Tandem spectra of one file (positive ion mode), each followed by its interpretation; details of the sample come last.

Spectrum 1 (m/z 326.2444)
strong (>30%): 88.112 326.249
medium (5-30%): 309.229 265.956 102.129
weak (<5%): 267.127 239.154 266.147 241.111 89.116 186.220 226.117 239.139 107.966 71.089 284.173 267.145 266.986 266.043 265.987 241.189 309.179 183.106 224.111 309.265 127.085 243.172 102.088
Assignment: Ranked ion formulas (unconfirmed): C17H32N3O3+ (score 0.09, explains 34%). By mass alone: 102.129 C6H16N+, 88.112 C5H14N+. Elutes at 689 s.

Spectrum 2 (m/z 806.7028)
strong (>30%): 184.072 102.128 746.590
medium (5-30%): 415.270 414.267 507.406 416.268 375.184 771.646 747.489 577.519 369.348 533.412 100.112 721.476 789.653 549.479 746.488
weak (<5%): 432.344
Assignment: By mass alone: 102.128 C6H16N+, 100.112 C6H14N+. Elutes at 512 s.

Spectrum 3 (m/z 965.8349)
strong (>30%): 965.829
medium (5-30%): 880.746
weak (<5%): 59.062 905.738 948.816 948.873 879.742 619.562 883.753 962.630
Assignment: Ion formula probably C61H109N2O6+. This ion alone may not settle the call. Elutes at 622 s.

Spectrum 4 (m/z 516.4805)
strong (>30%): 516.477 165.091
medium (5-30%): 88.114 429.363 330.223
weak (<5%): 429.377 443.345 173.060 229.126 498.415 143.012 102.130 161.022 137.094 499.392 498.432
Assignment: Ranked ion formulas (unconfirmed): C34H62NO2+ (score 0.69, explains 41%); C31H66NO2S+ (score 0.22, explains 55%). The first would be C34H61NO2 as [M+H]+. Elutes at 485 s.

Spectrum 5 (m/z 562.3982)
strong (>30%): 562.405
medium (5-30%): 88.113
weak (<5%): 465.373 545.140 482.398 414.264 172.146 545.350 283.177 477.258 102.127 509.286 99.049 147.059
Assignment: By mass alone: 102.127 C6H16N+, 88.113 C5H14N+. Elutes at 692 s.

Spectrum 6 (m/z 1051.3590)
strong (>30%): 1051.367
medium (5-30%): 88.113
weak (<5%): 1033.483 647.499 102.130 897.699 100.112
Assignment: By mass alone: 100.112 C6H14N+, 88.113 C5H14N+. Elutes at 582 s.

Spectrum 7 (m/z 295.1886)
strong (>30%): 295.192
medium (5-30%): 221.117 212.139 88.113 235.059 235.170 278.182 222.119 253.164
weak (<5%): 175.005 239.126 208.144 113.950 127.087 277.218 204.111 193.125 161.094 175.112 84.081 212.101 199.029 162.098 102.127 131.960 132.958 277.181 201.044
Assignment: Mass differences fit C4H8 to 239.126. By mass alone: 102.127 C6H16N+, 84.081 C5H10N+. Commonly read as 84.081 (lysine or pipecolate immonium), though other structures fit. Elutes at 777 s.

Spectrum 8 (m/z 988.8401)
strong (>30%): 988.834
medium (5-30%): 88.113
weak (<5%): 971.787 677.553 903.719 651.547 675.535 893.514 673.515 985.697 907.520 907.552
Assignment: Ion formula probably C64H110NO6+. Elutes at 591 s.

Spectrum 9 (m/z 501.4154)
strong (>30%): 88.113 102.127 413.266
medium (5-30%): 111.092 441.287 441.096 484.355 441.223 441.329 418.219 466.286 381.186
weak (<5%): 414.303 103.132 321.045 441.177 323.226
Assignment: By mass alone: 111.092 C6H11N2+, 102.127 C6H16N+, 88.113 C5H14N+. Elutes at 801 s.

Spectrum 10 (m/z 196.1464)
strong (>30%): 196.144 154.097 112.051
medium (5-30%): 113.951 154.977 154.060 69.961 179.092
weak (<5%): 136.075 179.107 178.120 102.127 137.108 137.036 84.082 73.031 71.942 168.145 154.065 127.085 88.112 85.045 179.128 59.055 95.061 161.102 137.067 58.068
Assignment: By mass alone: 137.108 C8H13N2+, 102.127 C6H16N+. Elutes at 794 s.

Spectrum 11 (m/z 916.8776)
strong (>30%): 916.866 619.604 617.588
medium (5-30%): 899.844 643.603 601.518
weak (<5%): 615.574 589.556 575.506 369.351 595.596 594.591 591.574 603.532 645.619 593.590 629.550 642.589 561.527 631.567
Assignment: Fragment formulas: 899.844 C59H111O5+, 619.604 C41H79O3+, 617.588 C41H77O3+. Ion formula probably C59H114NO5+. Elutes at 672 s.

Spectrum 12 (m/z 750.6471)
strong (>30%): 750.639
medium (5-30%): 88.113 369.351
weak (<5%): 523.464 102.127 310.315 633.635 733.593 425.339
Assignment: By mass alone: 102.127 C6H16N+, 88.113 C5H14N+. Elutes at 511 s.

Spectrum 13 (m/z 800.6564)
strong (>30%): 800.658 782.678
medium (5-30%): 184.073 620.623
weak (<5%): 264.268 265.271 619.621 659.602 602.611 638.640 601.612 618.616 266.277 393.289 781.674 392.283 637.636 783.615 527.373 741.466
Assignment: Fragments: 659.602 C43H79O4+, 619.621 C45H79+, 264.268 C18H34N+, 184.073 C5H15NO4P+. Ion formula probably C46H91NO7P+. Elutes at 483 s.

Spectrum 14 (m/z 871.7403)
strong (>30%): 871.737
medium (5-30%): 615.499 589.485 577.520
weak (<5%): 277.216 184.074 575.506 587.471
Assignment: Ion formula probably C55H99O7+. Elutes at 565 s.

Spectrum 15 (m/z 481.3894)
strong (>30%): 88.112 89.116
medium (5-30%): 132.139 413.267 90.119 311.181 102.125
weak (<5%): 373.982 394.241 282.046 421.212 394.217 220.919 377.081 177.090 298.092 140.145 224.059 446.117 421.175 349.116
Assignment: By mass alone: 132.139 C7H18NO+, 88.112 C5H14N+. Elutes at 665 s.

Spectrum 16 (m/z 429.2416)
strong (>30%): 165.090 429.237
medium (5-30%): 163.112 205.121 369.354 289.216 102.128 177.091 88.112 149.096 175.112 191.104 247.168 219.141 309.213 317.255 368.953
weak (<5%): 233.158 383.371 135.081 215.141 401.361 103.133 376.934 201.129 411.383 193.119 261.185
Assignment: By mass alone: 102.128 C6H16N+, 88.112 C5H14N+. Elutes at 667 s.

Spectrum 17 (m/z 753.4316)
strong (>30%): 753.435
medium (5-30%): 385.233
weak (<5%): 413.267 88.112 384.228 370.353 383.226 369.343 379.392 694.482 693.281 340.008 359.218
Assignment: By mass alone: 88.112 C5H14N+. Elutes at 523 s.

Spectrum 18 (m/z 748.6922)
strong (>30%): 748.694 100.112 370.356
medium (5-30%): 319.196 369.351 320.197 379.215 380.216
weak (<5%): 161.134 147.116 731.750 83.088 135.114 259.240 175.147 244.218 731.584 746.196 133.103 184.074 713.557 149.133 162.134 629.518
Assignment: Fragments: 369.351 C27H45+, 161.134 C12H17+, 147.116 C11H15+. Ion formula probably C51H90NO2+. Elutes at 644 s.

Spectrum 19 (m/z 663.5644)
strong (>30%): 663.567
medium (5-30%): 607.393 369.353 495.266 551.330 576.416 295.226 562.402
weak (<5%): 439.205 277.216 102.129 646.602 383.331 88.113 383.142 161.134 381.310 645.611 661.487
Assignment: By mass alone: 102.129 C6H16N+, 88.113 C5H14N+. Elutes at 560 s.

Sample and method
Organism or sample type: Rattus norvegicus
Material: plasma
Method: RP LC-QTOF
Project: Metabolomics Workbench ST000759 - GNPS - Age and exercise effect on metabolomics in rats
